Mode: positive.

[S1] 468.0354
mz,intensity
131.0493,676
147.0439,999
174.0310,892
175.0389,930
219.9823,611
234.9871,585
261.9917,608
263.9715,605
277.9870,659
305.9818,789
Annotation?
Likely calcium adduct ion: CaC15H21O12Cl+. (p = 0.60). Retention time: 1.5 min.

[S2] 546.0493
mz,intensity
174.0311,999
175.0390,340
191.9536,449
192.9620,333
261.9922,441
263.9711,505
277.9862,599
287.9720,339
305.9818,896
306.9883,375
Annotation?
Unknown. Retention time: 1.5 min.

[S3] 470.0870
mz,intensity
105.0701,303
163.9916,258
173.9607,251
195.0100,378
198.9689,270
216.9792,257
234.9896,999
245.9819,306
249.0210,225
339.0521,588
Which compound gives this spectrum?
Likely iron adduct ion: FeC16H29NO9Cl+. (p = 0.73). Retention time: 1.8 min.

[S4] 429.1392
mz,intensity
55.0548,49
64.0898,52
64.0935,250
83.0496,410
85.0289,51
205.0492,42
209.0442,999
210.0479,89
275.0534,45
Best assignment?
By mass alone: 85.0289 C4H5O2+, 83.0496 C5H7O+. Retention time: 1.9 min.

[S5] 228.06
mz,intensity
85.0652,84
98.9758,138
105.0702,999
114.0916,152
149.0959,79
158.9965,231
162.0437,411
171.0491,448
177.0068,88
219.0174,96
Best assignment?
Unassigned. Retention time: 1.8 min.

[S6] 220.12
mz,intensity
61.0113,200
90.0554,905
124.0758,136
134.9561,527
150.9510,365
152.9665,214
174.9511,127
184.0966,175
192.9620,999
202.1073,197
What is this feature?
By mass alone: 90.0554 C3H8NO2+. Retention time: 0.9 min.

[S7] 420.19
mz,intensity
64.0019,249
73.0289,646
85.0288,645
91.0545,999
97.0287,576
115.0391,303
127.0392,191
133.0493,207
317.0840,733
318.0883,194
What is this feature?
By mass alone: 127.0392 C6H7O3+, 115.0391 C5H7O3+, 97.0287 C5H5O2+, 91.0545 C7H7+, 85.0288 C4H5O2+, 73.0289 C3H5O2+. Retention time: 1.5 min.

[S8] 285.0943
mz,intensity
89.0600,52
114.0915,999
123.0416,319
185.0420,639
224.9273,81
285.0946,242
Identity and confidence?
By mass alone: 114.0915 C6H12NO+, 89.0600 C4H9O2+. Retention time: 1.3 min.

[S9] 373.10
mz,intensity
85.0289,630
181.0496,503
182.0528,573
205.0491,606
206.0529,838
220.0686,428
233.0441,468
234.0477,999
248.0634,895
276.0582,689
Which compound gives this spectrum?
Likely calcium adduct ion: CaC15H25O6S+. (p = 0.66). Retention time: 1.8 min.

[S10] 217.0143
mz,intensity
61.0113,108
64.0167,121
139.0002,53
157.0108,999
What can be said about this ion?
No confident match or formula. Retention time: 1.8 min.

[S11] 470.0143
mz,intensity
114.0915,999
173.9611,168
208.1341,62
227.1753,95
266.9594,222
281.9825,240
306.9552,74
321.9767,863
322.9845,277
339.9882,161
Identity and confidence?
Likely inorganic or metal-containing ion. (p = 0.80). Retention time: 1.8 min.

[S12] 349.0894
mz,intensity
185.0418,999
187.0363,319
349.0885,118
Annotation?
Unassigned. Retention time: 1.4 min.

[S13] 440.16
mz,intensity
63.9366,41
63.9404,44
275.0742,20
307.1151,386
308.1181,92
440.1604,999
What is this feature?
Tentative composition C19H28NaO10+. The selected precursor is its M+1 isotope peak. (p = 0.74). Retention time: 1.8 min.

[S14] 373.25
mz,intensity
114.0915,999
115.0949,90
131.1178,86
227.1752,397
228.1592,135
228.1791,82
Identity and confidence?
By mass alone: 131.1178 C6H15N2O+, 114.0915 C6H12NO+. Retention time: 1.6 min.

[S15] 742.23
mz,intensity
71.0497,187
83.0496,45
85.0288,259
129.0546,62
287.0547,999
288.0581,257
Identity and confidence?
[M+H]+ of C33H40O19; a weak lead is CC1OC(Oc2c(-c3ccc(O)cc3)oc3cc(OC4OC(CO)C(O)C(O)C4OC4OC(C)C(O)C(O)C4O)cc(O)c3c2=O)C(O)C(O)C1O or something close to it. The selected precursor is its M+1 isotope peak. (p = 0.51). Retention time: 1.8 min.

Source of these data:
Organism: Euphorbiaceae
Mass spectrometer: Q-Exactive Plus
Preparation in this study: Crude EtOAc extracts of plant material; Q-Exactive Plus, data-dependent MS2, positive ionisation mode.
Method: Q-Exactive Plus, ddMS2, positive mode
Setting: New Caledonia
Material: plant crude extract
Extract: ethyl acetate
Title: New Caledonian Euphorbiaceae part1
Repository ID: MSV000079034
